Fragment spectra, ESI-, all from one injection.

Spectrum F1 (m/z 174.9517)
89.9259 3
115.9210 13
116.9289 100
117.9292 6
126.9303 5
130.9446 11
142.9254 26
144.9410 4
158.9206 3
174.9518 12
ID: Likely inorganic or metal-containing ion. Retention 699 s. CE 40.

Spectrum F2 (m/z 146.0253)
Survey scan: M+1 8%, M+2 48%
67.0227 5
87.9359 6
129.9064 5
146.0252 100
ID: Best ion formula, uncertain: C8H4NO2-. Retention 700 s. CE 40.

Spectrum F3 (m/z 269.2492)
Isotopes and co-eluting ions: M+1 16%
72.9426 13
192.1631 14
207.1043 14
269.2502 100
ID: The ion is C17H33O2-. Retention 703 s. CE 40.

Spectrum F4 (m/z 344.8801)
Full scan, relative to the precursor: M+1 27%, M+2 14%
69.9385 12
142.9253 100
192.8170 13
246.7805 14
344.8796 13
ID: Likely inorganic or metal-containing ion. Retention 705 s. CE 40.

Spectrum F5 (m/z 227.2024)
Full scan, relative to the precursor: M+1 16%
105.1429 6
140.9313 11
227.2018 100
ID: Best ion formula, uncertain: C14H27O2-. A better scan would help confirm this. Retention 701 s. CE 40.

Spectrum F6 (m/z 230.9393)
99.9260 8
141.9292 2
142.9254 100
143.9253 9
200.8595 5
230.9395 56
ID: Likely inorganic or metal-containing ion. Retention 705 s. CE 40.

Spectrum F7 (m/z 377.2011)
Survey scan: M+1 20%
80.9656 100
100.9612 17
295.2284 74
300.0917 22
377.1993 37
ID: Best ion formula, uncertain: C18H33O6S-. Retention 699 s. CE 40.
Assigned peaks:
  m/z 80.9656 HO3S-
  m/z 295.2284 C18H31O3-
  m/z 377.1993 C18H33O6S- precursor

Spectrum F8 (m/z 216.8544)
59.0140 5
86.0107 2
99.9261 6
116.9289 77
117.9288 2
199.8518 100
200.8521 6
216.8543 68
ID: Likely inorganic or metal-containing ion. Retention 699 s. CE 40.

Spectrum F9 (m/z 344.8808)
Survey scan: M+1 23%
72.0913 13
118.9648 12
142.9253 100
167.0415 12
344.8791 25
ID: Likely inorganic or metal-containing ion. Retention 701 s. CE 40.

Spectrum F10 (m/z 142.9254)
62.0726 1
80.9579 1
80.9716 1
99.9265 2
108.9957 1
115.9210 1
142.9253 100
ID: Likely inorganic or metal-containing ion. Retention 704 s. CE 40.

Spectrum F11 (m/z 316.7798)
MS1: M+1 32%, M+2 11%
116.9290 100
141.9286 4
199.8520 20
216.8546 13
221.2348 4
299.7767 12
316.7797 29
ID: Likely inorganic or metal-containing ion. Retention 696 s. CE 40.

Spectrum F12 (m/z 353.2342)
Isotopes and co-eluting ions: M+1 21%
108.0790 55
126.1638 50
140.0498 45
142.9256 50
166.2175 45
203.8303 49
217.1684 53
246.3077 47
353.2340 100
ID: Best ion formula, uncertain: C20H33O5-. Much of the strong signal is not assigned to this ion. Retention 704 s. CE 40.

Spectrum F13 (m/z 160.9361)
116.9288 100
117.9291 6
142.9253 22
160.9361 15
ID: Likely inorganic or metal-containing ion. Retention 705 s. CE 40.

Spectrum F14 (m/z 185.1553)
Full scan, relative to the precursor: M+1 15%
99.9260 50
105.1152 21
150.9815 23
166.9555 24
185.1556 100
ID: Likely formula C11H22O2 ([M-H]-, ion C11H21O2-). Retention 699 s. CE 40.

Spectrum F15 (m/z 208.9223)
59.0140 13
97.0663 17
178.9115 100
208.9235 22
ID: Likely inorganic or metal-containing ion. The spectrum may be mixed. Retention 701 s. CE 40.

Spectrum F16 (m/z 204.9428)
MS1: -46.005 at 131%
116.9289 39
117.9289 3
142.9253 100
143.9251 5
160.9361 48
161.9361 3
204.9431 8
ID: Likely inorganic or metal-containing ion. Retention 702 s. CE 40.

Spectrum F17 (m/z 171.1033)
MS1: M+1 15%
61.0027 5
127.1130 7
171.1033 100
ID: The ion is C9H15O3-. A better scan would help confirm this. Retention 700 s. CE 40.
Assigned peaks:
  m/z 127.1130 C8H15O-
  m/z 171.1033 C9H15O3- precursor

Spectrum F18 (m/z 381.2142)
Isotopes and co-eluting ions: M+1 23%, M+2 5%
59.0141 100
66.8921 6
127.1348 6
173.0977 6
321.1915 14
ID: Best ion formula, uncertain: C17H33O9-. Retention 703 s. CE 40.
Assigned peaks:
  m/z 59.0141 C2H3O2-
  m/z 173.0977 C12H13O-

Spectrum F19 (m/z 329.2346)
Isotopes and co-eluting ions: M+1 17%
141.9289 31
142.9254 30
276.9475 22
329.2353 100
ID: Best ion formula, uncertain: C18H33O5-. Retention 697 s. CE 40.

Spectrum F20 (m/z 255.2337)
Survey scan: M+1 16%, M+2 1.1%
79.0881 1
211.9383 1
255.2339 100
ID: Best ion formula, uncertain: C16H31O2-. A better scan would help confirm this. Retention 697 s. CE 40.

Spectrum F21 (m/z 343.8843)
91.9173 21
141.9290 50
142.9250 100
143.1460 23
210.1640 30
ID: Likely inorganic or metal-containing ion. Retention 698 s. CE 40.

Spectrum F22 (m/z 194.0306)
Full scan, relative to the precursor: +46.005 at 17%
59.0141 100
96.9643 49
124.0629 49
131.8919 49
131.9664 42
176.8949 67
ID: Likely inorganic or metal-containing ion. Retention 703 s. CE 40.

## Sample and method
Source: Mus musculus
Instrument: Thermo Q Exactive HF hybrid Orbitrap
Run details: material: anterior cingulate cortex; genotype: Shank3b knockout; sample source: Anterior Cingulate Cortex; treatment: KO; chromatography: Reversed phase; Thermo Hypersil GOLD aQ (100 x 2.1mm,1.9um)
Data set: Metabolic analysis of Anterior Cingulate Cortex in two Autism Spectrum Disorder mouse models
